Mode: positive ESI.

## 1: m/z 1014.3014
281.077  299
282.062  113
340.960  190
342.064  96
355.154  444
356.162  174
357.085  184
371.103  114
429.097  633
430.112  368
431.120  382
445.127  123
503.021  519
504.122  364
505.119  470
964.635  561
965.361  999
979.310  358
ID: Likely siloxane background ion. A better scan would help confirm this. Retention time: 1286 s.

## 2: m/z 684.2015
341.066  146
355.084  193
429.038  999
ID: Likely siloxane background ion. A better scan would help confirm this. Retention time: 1291 s.

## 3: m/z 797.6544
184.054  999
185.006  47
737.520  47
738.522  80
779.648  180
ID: Ion formula C46H90N2O6P+; adduct and structure open. A better scan would help confirm this. Much of the strong signal is not assigned to this ion. Retention time: 1281 s.

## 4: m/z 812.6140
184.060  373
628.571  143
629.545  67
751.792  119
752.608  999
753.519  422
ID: Tentative composition C46H87NO8P+. Class: Glycerophospholipids. Retention time: 1307 s.
Peaks:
  752.608 C45H85O6P+•
  184.060 C8H10NO4+

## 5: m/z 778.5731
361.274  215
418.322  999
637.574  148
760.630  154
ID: Tentative composition C45H81NO7P+. A better scan would help confirm this. Retention time: 1300 s.
Peaks:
  361.274 C23H37O3+

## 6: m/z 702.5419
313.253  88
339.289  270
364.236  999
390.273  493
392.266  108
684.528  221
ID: Tentative composition C39H77NO7P+. Class: Glycerophospholipids. A better scan would help confirm this. Retention time: 1298 s.
Peaks:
  339.289 C21H39O3+
  313.253 C22H33O+

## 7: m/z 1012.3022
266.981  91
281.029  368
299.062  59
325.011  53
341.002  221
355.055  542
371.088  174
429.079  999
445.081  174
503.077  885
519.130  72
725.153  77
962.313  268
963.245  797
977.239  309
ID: Likely siloxane background ion. A better scan would help confirm this. Retention time: 1286 s.

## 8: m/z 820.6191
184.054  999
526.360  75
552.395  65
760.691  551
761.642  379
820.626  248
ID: Tentative composition C48H87NO7P+. Retention time: 1281 s.

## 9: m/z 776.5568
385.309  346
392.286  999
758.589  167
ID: Tentative composition C45H79NO7P+. Retention time: 1277 s.

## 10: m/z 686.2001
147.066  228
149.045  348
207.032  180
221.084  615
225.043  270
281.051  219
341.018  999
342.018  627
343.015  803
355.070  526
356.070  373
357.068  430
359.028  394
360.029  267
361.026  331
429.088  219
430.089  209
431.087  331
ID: Small ions: 149.045 C5H9O5+, 147.066 C6H11O4+. Retention time: 1292 s.

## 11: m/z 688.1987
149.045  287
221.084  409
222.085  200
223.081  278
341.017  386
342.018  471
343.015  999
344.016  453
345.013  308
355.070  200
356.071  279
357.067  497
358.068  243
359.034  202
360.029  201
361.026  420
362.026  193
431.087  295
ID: Small ions: 149.045 C5H9O5+. Retention time: 1295 s.

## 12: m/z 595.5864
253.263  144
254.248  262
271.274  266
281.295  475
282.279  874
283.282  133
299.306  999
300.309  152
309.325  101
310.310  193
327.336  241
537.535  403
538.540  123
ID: Tentative formulas, best first: C36H75N4O2+ 0.24. Retention time: 1273 s.

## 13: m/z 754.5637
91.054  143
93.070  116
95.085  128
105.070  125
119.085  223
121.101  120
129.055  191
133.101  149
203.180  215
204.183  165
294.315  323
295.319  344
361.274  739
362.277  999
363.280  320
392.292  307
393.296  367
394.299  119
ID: Small ions: 133.101 C10H13+, 129.055 C6H9O3+, 121.101 C9H13+, 119.085 C9H11+, 105.070 C8H9+, 95.085 C7H11+, 93.070 C7H9+, 91.054 C7H7+. Retention time: 1302 s.

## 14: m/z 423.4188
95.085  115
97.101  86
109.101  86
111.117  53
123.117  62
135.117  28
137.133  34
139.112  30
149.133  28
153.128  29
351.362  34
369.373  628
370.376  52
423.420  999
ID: Tentative formulas, best first: C28H55O2+ 0.89. The first would be C28H54O2 as [M+H]+. Under C28H55O2+: peaks explained: 369.373 C24H49O2+, 351.362 C24H47O+, 153.128 C10H17O+, 149.133 C11H17+, 139.112 C9H15O+, 137.133 C10H17+, 135.117 C10H15+, 123.117 C9H15+, 111.117 C8H15+, 109.101 C8H13+, 97.101 C7H13+, 95.085 C7H11+. Retention time: 1287 s.

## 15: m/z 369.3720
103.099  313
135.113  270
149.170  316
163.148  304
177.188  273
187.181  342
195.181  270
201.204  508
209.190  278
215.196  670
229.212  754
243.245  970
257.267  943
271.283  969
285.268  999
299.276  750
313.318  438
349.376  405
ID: Tentative composition C24H49O2+. A better scan would help confirm this. Much of the strong signal is not assigned to this ion. Retention time: 1289 s.

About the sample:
Species: Homo sapiens
Run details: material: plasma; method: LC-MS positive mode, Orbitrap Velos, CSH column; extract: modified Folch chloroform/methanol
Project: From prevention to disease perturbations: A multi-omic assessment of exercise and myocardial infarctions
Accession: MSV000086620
